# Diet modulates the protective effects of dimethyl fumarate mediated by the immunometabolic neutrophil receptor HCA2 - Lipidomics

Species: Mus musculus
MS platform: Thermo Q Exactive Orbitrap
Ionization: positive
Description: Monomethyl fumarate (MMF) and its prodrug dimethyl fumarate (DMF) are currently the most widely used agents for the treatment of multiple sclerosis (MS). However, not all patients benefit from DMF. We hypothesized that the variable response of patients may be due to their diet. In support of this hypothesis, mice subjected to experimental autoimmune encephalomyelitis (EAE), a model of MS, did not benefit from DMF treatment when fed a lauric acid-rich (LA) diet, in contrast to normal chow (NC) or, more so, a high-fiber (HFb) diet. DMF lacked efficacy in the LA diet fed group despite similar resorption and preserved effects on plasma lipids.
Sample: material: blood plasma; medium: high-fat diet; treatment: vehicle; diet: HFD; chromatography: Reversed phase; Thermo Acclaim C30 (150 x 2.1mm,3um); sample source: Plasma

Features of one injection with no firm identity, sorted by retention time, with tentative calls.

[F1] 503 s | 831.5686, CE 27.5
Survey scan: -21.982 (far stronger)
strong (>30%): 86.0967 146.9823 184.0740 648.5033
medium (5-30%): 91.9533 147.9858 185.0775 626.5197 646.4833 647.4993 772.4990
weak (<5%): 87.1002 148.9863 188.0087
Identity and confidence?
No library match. No confident formula. Losses from the precursor: C3H9N to 772.4990. Fragments with one fitting formula: 86.0967 C5H12N+.

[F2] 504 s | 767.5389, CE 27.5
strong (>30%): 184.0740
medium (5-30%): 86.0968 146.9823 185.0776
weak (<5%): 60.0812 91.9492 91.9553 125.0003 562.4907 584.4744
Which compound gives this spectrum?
Composition C41H78NNaO8P+; not identified further. Class: Glycerophospholipids. What was isolated is the M+1 isotope of that ion. Confidence 0.93. The spectrum may be mixed.

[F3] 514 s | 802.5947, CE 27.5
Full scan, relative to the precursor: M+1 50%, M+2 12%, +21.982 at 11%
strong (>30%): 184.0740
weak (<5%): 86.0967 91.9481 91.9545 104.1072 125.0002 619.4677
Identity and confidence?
Probably PC 36:2;O, C44H84NO9P, as [M+H]+. This scan alone may not settle the call. Confidence 0.86.
Assigned peaks: 184.0740 = C5H15NO4P+

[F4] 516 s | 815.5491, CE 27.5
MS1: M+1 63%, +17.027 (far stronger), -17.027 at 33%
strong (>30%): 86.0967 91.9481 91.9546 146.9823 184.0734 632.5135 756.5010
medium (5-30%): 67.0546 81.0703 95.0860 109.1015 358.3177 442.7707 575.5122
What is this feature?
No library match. No confident formula. Fragments with one fitting formula: 109.1015 C8H13+, 95.0860 C7H11+, 86.0967 C5H12N+, 81.0703 C6H9+, 67.0546 C5H7+.

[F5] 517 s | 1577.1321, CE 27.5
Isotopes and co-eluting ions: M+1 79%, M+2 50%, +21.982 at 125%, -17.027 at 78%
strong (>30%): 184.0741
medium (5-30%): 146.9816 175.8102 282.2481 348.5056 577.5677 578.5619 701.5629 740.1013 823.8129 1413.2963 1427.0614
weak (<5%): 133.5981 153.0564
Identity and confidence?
Probably PC 36:5, C44H78NO8P, as [2M+NH4]+. This ion alone may not settle the call. Confidence 0.89.
Assigned peaks: 153.0564 = C8H9O3+; 184.0741 = C5H15NO4P+

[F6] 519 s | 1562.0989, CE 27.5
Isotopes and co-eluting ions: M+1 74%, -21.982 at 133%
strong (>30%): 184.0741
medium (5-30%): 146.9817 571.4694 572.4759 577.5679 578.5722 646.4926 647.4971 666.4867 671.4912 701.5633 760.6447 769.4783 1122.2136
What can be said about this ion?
Ion formula probably C86H160N2NaO16P2+.

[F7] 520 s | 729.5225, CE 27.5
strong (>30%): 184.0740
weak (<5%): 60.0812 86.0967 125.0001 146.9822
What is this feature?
Ion formula probably C38H76NNaO8P+. Class: Glycerophospholipids. What was isolated is the M+1 isotope of that ion. Confidence 0.82. The spectrum may be mixed.

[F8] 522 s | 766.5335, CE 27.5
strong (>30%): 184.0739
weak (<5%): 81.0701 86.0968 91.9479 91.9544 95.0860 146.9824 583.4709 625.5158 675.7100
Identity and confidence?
Ion formula probably C41H78NNaO8P+. This ion alone may not settle the call. Confidence 0.81. The spectrum may be mixed.
Assigned peaks: 86.0968 = C5H12N+

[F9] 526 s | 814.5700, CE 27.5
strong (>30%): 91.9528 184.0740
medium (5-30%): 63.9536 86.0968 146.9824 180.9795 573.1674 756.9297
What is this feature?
Ion formula probably C46H82NNaO7P+. This ion alone may not settle the call. Some main peaks are unassigned, so the spectrum may be mixed.

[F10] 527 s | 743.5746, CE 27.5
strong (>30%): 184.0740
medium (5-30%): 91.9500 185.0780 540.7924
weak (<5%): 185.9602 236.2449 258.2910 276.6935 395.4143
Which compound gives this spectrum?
Probably PC O-34:3, C42H80NO7P, as [M+H]+. What was isolated is the M+1 isotope of that ion. Confidence 0.75.

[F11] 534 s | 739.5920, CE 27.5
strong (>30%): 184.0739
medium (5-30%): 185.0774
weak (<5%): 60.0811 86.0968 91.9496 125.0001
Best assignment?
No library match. Ranked ion formulas (unconfirmed): C39H84N2O8P+, score 0.13. The spectrum may be mixed.

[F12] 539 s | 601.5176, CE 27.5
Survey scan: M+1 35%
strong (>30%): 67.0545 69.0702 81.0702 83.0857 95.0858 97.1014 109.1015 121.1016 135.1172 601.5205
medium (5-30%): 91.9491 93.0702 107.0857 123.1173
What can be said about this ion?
C39H69O4+; most likely C39H70O5 as [M+H-H2O]+. No structure assigned. Class: Glycerolipids. Confidence 0.89.
Assigned peaks: 67.0545 = C5H7+; 69.0702 = C5H9+; 81.0702 = C6H9+; 83.0857 = C6H11+; 93.0702 = C7H9+; 95.0858 = C7H11+; 97.1014 = C7H13+; 107.0857 = C8H11+; 109.1015 = C8H13+; 121.1016 = C9H13+; 123.1173 = C9H15+; 135.1172 = C10H15+; 601.5205 = C39H69O4+ (precursor)

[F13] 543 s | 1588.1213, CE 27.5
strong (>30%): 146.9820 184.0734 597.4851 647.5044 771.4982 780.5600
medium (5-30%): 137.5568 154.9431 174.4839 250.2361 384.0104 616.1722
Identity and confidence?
Composition C90H161N2O16P2+; not identified further. This ion alone may not settle the call. Some main peaks are unassigned, so the spectrum may be mixed.

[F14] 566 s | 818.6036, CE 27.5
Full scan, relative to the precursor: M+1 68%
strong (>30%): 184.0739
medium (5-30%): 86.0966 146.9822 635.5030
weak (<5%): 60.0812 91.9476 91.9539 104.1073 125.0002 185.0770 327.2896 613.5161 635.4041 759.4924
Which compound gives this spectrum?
C48H85NO7P+; most likely C48H84NO7P as [M+H]+. No structure assigned. Class: Glycerophospholipids. Confidence 0.87.
Assigned peaks: 86.0966 = C5H12N+; 184.0739 = C5H15NO4P+

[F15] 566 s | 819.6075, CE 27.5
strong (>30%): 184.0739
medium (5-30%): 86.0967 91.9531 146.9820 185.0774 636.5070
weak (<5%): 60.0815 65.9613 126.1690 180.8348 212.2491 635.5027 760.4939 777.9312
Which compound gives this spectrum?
Probably PC O-40:7, C48H84NO7P, as [M+H]+. What was isolated is the M+1 isotope of that ion. Confidence 0.76.
